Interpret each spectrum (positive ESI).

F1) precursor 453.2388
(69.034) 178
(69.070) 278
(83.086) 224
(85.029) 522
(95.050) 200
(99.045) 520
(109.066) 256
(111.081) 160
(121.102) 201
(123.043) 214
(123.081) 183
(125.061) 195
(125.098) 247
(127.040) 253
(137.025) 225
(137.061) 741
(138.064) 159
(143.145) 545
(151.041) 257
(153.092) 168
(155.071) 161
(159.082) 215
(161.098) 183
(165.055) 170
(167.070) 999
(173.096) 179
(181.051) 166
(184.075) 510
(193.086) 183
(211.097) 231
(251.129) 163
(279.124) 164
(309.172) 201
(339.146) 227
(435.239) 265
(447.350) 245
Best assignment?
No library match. No confident formula. Small ions: 121.102 C9H13+, 111.081 C7H11O+, 109.066 C7H9O+, 99.045 C5H7O2+, 95.050 C6H7O+, 85.029 C4H5O2+, 83.086 C6H11+, 69.070 C5H9+, 69.034 C4H5O+. RT = 158 s

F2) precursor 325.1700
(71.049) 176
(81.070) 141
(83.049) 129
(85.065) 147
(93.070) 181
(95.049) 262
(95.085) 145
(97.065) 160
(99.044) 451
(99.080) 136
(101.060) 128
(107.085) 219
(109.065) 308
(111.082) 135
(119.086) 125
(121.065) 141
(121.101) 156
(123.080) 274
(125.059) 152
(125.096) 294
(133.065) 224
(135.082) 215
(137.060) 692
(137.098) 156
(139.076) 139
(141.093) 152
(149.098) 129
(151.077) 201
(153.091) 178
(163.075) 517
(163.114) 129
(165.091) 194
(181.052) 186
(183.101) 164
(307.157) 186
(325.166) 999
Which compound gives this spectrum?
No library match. No confident formula. Small ions: 121.101 C9H13+, 119.086 C9H11+, 107.085 C8H11+, 95.085 C7H11+, 93.070 C7H9+, 81.070 C6H9+. RT = 160 s

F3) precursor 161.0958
(67.055) 7
(72.082) 7
(79.055) 6
(80.945) 26
(84.960) 22
(91.054) 30 C7H7+ (C4H6O lost)
(93.071) 8
(98.956) 9
(103.054) 19 C8H7+ (C3H6O lost)
(105.070) 64 C8H9+ (C3H4O lost)
(106.074) 9
(107.049) 79 C7H7O+ (C4H6 lost)
(114.971) 15
(115.055) 6
(115.971) 11
(116.966) 66
(119.049) 13 C8H7O+ (C3H6 lost)
(119.087) 11
(121.066) 14
(131.049) 63 C9H7O+ (C2H6 lost)
(132.057) 26 C9H8O+•
(133.065) 137 C9H9O+ (C2H4 lost)
(133.101) 41 C10H13+ (CO lost)
(134.068) 14
(137.987) 23
(138.036) 9
(138.986) 33
(139.982) 244
(140.032) 8
(143.086) 12 C11H11+ (H2O lost)
(146.073) 58 C10H10O+•
(159.081) 14
(161.096) 999 C11H13O+ (precursor)
Identity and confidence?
C11H13O+; most likely C11H12O as [M+H]+. No structure assigned. RT = 162 s

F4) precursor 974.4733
(107.049) 999 C7H7O+
(108.052) 73
(121.066) 26
(133.065) 195 C9H9O+
(134.070) 16
(145.067) 19
(147.081) 111 C10H11O+
(149.098) 12
(161.096) 64 C11H13O+
(173.096) 20
(187.112) 291 C13H15O+
(188.115) 40
(281.124) 20
(281.153) 388 C19H21O2+
(282.156) 80
(299.163) 95 C19H23O3+
(300.172) 18
(317.175) 110 C19H25O4+
(318.179) 24
(447.346) 30
Best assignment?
[2M+NH4]+ of C25H34O9; a weak lead is OCC1OC(OC(CCc2ccc(O)cc2)CC(O)CCc2ccc(O)cc2)C(O)C(O)C1O or something close to it. This ion alone may not settle the call. RT = 164 s

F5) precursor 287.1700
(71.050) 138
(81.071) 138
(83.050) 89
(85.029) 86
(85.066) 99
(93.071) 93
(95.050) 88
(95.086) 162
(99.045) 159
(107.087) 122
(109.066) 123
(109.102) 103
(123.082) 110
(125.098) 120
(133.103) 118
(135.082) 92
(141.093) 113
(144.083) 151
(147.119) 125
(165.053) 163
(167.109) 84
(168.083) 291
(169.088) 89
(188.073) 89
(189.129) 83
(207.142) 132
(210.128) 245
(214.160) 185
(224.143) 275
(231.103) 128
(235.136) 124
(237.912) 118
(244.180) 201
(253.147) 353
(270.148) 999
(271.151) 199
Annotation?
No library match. No confident formula. Small ions: 99.045 C5H7O2+, 95.086 C7H11+, 95.050 C6H7O+, 93.071 C7H9+, 85.066 C5H9O+, 85.029 C4H5O2+, 83.050 C5H7O+, 81.071 C6H9+, 71.050 C4H7O+. RT = 179 s

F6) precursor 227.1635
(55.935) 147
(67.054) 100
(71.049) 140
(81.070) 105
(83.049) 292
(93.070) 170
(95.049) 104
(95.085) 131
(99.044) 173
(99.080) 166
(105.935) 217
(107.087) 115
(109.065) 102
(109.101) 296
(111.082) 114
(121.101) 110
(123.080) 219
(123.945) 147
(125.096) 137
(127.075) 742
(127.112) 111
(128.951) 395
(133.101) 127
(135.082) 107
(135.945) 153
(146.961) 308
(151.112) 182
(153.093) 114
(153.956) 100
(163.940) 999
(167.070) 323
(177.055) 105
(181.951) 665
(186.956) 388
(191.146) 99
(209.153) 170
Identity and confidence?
The ion is C13H23O3+. This ion alone may not settle the call. Some main peaks are unassigned, so the spectrum may be mixed. RT = 188 s

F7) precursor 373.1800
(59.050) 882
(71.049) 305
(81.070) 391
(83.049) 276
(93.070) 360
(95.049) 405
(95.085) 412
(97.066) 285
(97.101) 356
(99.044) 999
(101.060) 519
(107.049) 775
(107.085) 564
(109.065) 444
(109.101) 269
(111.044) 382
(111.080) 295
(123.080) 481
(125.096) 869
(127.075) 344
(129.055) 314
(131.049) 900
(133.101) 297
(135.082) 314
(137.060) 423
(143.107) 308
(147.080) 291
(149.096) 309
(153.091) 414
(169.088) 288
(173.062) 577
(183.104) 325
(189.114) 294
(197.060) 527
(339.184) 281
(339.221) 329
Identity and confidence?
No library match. Formula candidates: C25H25O3+ 0.56. If C25H25O3+: assigned ions: 197.060 C13H9O2+, 153.091 C9H13O2+, 149.096 C10H13O+, 147.080 C10H11O+, 143.107 C8H15O2+, 137.060 C8H9O2+, 133.101 C10H13+, 131.049 C9H7O+, 129.055 C6H9O3+, 127.075 C7H11O2+, 111.080 C7H11O+, 111.044 C6H7O2+, 109.101 C8H13+, 109.065 C7H9O+, 107.085 C8H11+, 107.049 C7H7O+, 101.060 C5H9O2+, 99.044 C5H7O2+, 97.101 C7H13+, 97.066 C6H9O+, 95.085 C7H11+, 95.049 C6H7O+, 93.070 C7H9+, 83.049 C5H7O+, 81.070 C6H9+, 71.049 C4H7O+, 59.050 C3H7O+. RT = 197 s

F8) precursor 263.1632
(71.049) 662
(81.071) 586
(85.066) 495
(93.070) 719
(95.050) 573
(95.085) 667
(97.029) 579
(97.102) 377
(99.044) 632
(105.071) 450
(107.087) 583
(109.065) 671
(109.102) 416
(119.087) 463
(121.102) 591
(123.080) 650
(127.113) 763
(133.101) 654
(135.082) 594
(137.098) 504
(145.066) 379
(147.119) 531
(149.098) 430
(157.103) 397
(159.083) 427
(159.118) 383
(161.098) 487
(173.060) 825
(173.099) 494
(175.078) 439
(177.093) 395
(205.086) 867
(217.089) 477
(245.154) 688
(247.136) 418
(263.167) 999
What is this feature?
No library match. No confident formula. Small ions: 133.101 C10H13+, 109.102 C8H13+, 107.087 C8H11+, 97.102 C7H13+, 97.029 C5H5O2+, 95.085 C7H11+, 95.050 C6H7O+, 93.070 C7H9+, 85.066 C5H9O+, 81.071 C6H9+. RT = 203 s

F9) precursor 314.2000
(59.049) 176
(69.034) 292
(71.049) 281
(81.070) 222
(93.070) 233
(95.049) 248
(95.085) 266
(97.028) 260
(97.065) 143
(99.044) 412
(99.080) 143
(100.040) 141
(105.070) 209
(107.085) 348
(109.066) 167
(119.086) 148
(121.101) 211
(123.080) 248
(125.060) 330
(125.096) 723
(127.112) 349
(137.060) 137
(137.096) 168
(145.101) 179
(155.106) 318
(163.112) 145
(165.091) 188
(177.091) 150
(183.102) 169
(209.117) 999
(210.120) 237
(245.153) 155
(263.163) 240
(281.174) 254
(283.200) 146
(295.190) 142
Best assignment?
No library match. No confident formula. Small ions: 121.101 C9H13+, 119.086 C9H11+, 109.066 C7H9O+, 107.085 C8H11+, 105.070 C8H9+, 100.040 C4H6NO2+, 95.085 C7H11+, 93.070 C7H9+, 81.070 C6H9+, 59.049 C3H7O+. RT = 204 s

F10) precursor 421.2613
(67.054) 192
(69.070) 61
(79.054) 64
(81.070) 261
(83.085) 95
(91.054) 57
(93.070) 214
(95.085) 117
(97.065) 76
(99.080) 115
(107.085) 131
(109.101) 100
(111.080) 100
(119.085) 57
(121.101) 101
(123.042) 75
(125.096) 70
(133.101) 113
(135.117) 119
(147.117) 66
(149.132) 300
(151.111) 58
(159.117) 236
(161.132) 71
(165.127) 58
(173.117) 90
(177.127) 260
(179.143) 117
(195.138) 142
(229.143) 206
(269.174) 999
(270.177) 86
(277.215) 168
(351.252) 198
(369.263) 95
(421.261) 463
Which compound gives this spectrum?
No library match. Formula candidates: C24H37O6+ 0.15. Small ions: 161.132 C12H17+, 159.117 C12H15+, 149.132 C11H17+, 147.117 C11H15+, 135.117 C10H15+, 133.101 C10H13+, 121.101 C9H13+, 119.085 C9H11+, 109.101 C8H13+, 107.085 C8H11+, 95.085 C7H11+, 93.070 C7H9+, 91.054 C7H7+, 83.085 C6H11+, 81.070 C6H9+, 79.054 C6H7+, 69.070 C5H9+, 67.054 C5H7+. RT = 212 s

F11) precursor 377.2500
(55.055) 263 C4H7+
(59.049) 71 C3H7O+
(67.054) 95 C5H7+
(69.070) 75 C5H9+
(71.049) 90 C4H7O+
(79.054) 204 C6H7+
(81.070) 168 C6H9+
(83.049) 80 C5H7O+
(83.086) 202 C6H11+
(85.066) 85 C5H9O+
(93.070) 115 C7H9+
(95.085) 152 C7H11+
(97.101) 660 C7H13+
(99.044) 151 C5H7O2+
(107.085) 377 C8H11+
(109.066) 110
(109.101) 89 C8H13+
(121.101) 86 C9H13+
(123.080) 105
(125.096) 999
(127.112) 110 C8H15O+
(133.103) 71
(135.080) 90 C9H11O+
(141.091) 75 C8H13O2+
(143.107) 302 C8H15O2+
(147.119) 71
(149.059) 72 C9H9O2+
(149.096) 115 C10H13O+
(153.091) 73 C9H13O2+
(155.107) 70 C9H15O2+
(199.136) 106
(217.143) 698 C11H21O4+
(218.150) 93
(305.134) 86
(359.243) 685 C19H35O6+ (H2O lost)
(360.246) 159
What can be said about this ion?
Best ion formula, uncertain: C19H37O7+. RT = 214 s

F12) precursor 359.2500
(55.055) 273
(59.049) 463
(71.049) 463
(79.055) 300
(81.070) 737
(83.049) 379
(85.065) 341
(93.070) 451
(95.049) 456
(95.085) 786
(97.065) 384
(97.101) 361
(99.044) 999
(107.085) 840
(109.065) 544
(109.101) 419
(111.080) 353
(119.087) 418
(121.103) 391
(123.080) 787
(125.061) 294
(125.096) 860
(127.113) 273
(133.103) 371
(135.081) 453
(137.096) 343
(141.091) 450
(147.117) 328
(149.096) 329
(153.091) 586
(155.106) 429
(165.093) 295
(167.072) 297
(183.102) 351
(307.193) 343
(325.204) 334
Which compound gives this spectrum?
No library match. No confident formula. Small ions: 147.117 C11H15+, 109.101 C8H13+, 107.085 C8H11+, 97.101 C7H13+, 95.085 C7H11+, 93.070 C7H9+, 81.070 C6H9+, 79.055 C6H7+, 59.049 C3H7O+, 55.055 C4H7+. RT = 216 s

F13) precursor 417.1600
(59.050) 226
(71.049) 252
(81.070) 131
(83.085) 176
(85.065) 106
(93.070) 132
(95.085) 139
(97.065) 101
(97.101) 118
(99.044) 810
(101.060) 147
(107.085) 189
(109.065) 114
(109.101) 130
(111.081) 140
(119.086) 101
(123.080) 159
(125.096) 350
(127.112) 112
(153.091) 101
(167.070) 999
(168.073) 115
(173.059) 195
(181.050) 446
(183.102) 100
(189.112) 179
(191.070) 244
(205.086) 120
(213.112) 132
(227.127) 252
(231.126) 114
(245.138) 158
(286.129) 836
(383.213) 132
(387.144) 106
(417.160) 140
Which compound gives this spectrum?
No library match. No confident formula. Small ions: 119.086 C9H11+, 111.081 C7H11O+, 109.101 C8H13+, 107.085 C8H11+, 97.101 C7H13+, 95.085 C7H11+, 93.070 C7H9+, 83.085 C6H11+, 81.070 C6H9+, 59.050 C3H7O+. RT = 217 s

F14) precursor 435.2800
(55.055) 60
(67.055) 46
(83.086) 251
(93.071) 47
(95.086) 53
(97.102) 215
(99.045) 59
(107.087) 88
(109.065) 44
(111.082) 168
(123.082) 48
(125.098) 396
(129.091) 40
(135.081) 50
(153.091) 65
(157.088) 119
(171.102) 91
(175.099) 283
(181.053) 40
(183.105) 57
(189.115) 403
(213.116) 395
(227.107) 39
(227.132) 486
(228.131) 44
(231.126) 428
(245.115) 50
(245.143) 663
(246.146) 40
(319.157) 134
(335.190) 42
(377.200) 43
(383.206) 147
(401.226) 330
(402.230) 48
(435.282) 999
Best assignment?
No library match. No confident formula. Small ions: 99.045 C5H7O2+, 97.102 C7H13+, 95.086 C7H11+, 93.071 C7H9+, 83.086 C6H11+, 67.055 C5H7+, 55.055 C4H7+. RT = 217 s

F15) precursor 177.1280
(55.935) 178
(67.054) 134 C5H7+
(79.054) 163 C6H7+ (C6H10O lost)
(81.070) 292 C6H9+ (C6H8O lost)
(88.022) 124
(88.968) 161
(91.054) 181 C7H7+ (C5H10O lost)
(93.070) 342 C7H9+ (C5H8O lost)
(95.049) 76 C6H7O+ (C6H10 lost)
(95.085) 106 C7H11+ (C5H6O lost)
(97.066) 62 C6H9O+ (C6H8 lost)
(105.070) 118 C8H9+ (C4H8O lost)
(107.085) 114 C8H11+ (C4H6O lost)
(107.951) 50
(117.070) 159 C9H9+ (C3H8O lost)
(119.049) 111 C8H7O+ (C4H10 lost)
(119.085) 98 C9H11+ (C3H6O lost)
(121.101) 78 C9H13+ (C3H4O lost)
(125.961) 86
(128.951) 624
(131.085) 176 C10H11+ (C2H6O lost)
(133.101) 359 C10H13+ (C2H4O lost)
(134.106) 46
(135.081) 69 C9H11O+ (C3H6 lost)
(135.117) 102 C10H15+ (C2H2O lost)
(135.945) 157
(146.961) 526
(147.044) 65
(149.132) 181 C11H17+ (CO lost)
(153.956) 150
(155.975) 64
(158.963) 53
(159.117) 499 C12H15+ (H2O lost)
(160.120) 64
(161.133) 67
(177.127) 999 C12H17O+ (precursor)
Which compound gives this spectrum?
The ion is C12H17O+. RT = 225 s

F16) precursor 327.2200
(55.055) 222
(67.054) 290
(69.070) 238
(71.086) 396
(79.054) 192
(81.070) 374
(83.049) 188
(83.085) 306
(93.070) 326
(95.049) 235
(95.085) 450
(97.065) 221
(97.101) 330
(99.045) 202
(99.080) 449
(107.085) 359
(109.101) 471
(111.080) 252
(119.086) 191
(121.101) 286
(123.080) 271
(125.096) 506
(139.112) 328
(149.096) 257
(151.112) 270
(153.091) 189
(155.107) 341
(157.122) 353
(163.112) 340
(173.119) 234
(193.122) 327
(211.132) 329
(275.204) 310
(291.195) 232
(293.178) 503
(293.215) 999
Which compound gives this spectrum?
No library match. No confident formula. Small ions: 121.101 C9H13+, 119.086 C9H11+, 109.101 C8H13+, 107.085 C8H11+, 99.045 C5H7O2+, 97.101 C7H13+, 95.085 C7H11+, 93.070 C7H9+, 83.085 C6H11+, 81.070 C6H9+, 79.054 C6H7+, 71.086 C5H11+, 69.070 C5H9+, 67.054 C5H7+, 55.055 C4H7+. RT = 238 s

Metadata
Source: Homo sapiens
MS platform: Q Exactive
Preparation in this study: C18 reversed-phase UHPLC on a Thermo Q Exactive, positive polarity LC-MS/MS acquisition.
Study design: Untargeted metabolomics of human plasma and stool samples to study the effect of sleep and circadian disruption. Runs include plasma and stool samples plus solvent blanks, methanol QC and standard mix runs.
Material: feces
Method: C18 RP-UHPLC, positive mode, Q Exactive
Study: ONR HumanStudy
